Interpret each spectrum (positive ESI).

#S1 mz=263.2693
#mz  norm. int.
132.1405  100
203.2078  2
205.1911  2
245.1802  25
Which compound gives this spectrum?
Best ion formula, uncertain: C14H35N2O2+. A better scan would help confirm this. Much of the strong signal is not assigned to this ion. Retention 14.8 min.

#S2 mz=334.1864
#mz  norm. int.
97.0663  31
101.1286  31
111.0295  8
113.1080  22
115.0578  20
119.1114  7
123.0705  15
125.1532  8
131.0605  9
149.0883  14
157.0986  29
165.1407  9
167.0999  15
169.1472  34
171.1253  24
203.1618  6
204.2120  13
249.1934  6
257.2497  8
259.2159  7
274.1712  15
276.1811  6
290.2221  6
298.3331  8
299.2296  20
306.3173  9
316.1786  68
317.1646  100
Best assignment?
Fragments with one fitting formula: 131.0605 C8H7N2+, 113.1080 C6H13N2+. Retention 14.3 min.

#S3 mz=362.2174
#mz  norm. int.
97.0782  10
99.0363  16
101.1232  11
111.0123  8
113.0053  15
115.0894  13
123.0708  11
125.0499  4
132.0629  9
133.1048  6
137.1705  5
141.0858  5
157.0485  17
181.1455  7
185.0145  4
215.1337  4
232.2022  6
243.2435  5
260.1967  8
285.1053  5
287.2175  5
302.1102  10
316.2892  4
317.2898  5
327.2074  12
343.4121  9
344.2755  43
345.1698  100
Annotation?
Ion formula C17H32NO7+; adduct and structure open. A better scan would help confirm this. Retention 15.2 min.

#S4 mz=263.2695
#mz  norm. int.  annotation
104.9922  11
109.1012  3
123.0804  2
132.1384  100  C7H18NO+
137.0959  2
203.1067  3
205.0850  2
217.1221  3
217.1593  3
245.1179  3
245.1537  5
245.2267  4
What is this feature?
Best ion formula, uncertain: C14H35N2O2+. Retention 14.4 min.

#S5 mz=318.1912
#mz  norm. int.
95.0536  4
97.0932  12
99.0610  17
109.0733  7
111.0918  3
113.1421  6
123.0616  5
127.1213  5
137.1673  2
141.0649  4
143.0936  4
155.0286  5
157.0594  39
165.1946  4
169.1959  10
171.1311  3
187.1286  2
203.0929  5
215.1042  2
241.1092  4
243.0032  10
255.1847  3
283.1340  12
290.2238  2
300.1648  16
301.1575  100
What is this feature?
Ion formula C15H28NO6+; adduct and structure open. A better scan would help confirm this. Much of the strong signal is not assigned to this ion. Retention 14.2 min.

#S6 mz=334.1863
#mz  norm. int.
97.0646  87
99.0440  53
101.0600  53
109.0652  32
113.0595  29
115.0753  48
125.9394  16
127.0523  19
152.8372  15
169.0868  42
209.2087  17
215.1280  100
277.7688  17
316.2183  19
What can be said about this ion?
Tentative formulas, best first: C15H28NO7+ (score 0.84, explains 70%). If C15H28NO7+: assigned ions: 215.1280 C11H19O4+, 169.0868 C9H13O3+, 115.0753 C6H11O2+, 113.0595 C6H9O2+, 109.0652 C7H9O+, 101.0600 C5H9O2+, 99.0440 C5H7O2+, 97.0646 C6H9O+. Retention 14.9 min.

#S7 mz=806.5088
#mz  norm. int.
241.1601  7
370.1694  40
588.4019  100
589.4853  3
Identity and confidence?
Ion C48H69N3NaO6+, likely [M+Na]+ of C48H69N3O6; structure open. Likely class: Benzene and substituted derivatives. A better scan would help confirm this. Retention 14.6 min.
Chance of each structure for C48H69N3O6 [M+Na]+: 30% Irganox 3114, CC(C)(C)c1cc(Cn2c(=O)n(Cc3cc(C(C)(C)C)c(O)c(C(C)(C)C)c3)c(=O)n(Cc3cc(C(C)(C)C)c(O)c(C(C)(C)C)c3)c2=O)cc(C(C)(C)C)c1O; 70% other

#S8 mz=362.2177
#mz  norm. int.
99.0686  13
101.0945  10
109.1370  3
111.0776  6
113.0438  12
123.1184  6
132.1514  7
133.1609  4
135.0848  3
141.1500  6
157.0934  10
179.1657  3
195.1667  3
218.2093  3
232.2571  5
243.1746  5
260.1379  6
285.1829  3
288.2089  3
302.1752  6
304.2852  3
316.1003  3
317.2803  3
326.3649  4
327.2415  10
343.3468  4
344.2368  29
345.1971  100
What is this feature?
Ion formula C17H32NO7+; adduct and structure open. A better scan would help confirm this. Retention 14.7 min.

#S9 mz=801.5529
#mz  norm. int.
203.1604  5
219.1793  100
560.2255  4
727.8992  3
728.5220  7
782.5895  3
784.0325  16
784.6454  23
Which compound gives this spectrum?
Best ion formula, uncertain: C48H73N4O6+. This ion alone may not settle the call. Much of the strong signal is not assigned to this ion. Retention 14.4 min.

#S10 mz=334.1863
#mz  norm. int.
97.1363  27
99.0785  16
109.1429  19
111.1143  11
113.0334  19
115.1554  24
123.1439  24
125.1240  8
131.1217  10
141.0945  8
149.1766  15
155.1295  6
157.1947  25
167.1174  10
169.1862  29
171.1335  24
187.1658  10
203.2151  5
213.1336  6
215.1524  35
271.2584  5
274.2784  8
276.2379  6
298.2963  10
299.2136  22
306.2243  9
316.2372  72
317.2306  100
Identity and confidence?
Fragments with one fitting formula: 155.1295 C7H15N4+. Retention 14.9 min.

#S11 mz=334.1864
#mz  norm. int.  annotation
97.0645  57  C6H9O+
99.0442  42  C5H7O2+
101.0595  27  C5H9O2+
109.0651  18  C7H9O+
111.0806  15  C7H11O+
113.0597  33  C6H9O2+
115.0755  25  C6H11O2+
119.0855  12  C9H11+
131.0701  16  C6H11O3+
155.1076  10  C9H15O2+
157.0858  25  C8H13O3+
169.0855  28  C9H13O3+
193.8257  9
215.1284  85  C11H19O4+
316.1880  15
316.2805  11
334.1837  100  precursor
Annotation?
Best ion formula, uncertain: C15H28NO7+. The call may need more than this one scan. Retention 14.7 min.

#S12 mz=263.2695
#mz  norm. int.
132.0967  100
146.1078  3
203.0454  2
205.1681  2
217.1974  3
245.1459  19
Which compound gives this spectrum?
Best ion formula, uncertain: C14H35N2O2+. A better scan would help confirm this. Much of the strong signal is not assigned to this ion. Retention 14.4 min.

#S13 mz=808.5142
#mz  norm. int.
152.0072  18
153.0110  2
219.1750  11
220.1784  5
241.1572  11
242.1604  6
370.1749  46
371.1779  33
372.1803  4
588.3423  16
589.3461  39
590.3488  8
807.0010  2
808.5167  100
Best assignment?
Best ion formula, uncertain: C48H69N3NaO6+. What was isolated is the M+2 isotope of that ion. Retention 14.5 min.

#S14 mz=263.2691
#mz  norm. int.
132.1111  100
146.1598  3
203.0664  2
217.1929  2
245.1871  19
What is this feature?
Best ion formula, uncertain: C14H35N2O2+. A better scan would help confirm this. Much of the strong signal is not assigned to this ion. Retention 14.2 min.

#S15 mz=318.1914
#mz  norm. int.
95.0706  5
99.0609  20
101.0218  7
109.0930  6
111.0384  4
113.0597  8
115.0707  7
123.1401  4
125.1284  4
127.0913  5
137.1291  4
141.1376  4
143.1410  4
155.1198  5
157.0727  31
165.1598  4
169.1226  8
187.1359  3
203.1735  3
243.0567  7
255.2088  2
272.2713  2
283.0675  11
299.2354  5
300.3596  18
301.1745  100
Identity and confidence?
Ion formula C15H28NO6+; adduct and structure open. A better scan would help confirm this. Much of the strong signal is not assigned to this ion. Retention 14.4 min.

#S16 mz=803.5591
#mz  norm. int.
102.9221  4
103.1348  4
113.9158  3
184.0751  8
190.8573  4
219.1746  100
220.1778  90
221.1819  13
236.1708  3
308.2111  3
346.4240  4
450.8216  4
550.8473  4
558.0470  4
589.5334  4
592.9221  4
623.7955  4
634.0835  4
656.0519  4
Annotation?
[M+NH4]+ of C48H69N3O6; a weak lead is Irganox 3114, CC(C)(C)c1cc(Cn2c(=O)n(Cc3cc(C(C)(C)C)c(O)c(C(C)(C)C)c3)c(=O)n(Cc3cc(C(C)(C)C)c(O)c(C(C)(C)C)c3)c2=O)cc(C(C)(C)C)c1O or something close to it. What was isolated is the M+2 isotope of that ion. Retention 14.6 min.

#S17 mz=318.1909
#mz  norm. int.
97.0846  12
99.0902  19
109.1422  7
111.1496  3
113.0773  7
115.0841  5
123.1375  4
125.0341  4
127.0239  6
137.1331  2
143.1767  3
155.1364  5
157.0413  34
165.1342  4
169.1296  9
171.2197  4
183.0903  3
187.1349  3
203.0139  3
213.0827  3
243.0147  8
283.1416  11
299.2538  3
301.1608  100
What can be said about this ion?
Ion formula C15H28NO6+; adduct and structure open. A better scan would help confirm this. Retention 15.0 min.

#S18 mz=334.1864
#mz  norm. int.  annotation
93.9188  14
97.0648  74  C6H9O+
99.0441  60  C5H7O2+
101.0595  43  C5H9O2+
109.0641  25  C7H9O+
110.1458  13
110.8707  16
111.0449  21  C6H7O2+
113.0597  59  C6H9O2+
115.0755  54  C6H11O2+
117.0542  17  C5H9O3+
123.0805  23  C8H11O+
131.0705  42  C6H11O3+
165.0912  22  C10H13O2+
169.0856  39  C9H13O3+
171.0635  22
197.0676  16
205.0039  16
215.1281  100  C11H19O4+
293.7337  18
316.1860  19
320.1837  19
Which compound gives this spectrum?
Best ion formula, uncertain: C15H28NO7+. The call may need more than this one scan. Retention 14.3 min.

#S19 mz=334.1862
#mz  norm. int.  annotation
97.0648  49  C6H9O+
99.0439  50  C5H7O2+
101.0595  65  C5H9O2+
110.1022  15
111.0801  22  C7H11O+
113.0594  36  C6H9O2+
115.0756  58  C6H11O2+
123.0800  21  C8H11O+
131.0710  32  C6H11O3+
149.0606  28  C9H9O2+
169.0857  40  C9H13O3+
193.2065  15
200.9079  15
215.1282  100  C11H19O4+
232.1639  14
272.2571  16
304.2267  15
316.2309  15
Identity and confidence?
Best ion formula, uncertain: C15H28NO7+. The call may need more than this one scan. Retention 15.1 min.

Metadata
Species: Homo sapiens
MS platform: LTQ Velos ETD
Study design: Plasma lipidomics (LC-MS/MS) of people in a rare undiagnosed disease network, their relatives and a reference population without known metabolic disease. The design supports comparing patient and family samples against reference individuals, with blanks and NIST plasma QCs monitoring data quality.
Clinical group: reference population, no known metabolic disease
Material: blood plasma
Method: LC-MS/MS lipidomics positive mode
Study: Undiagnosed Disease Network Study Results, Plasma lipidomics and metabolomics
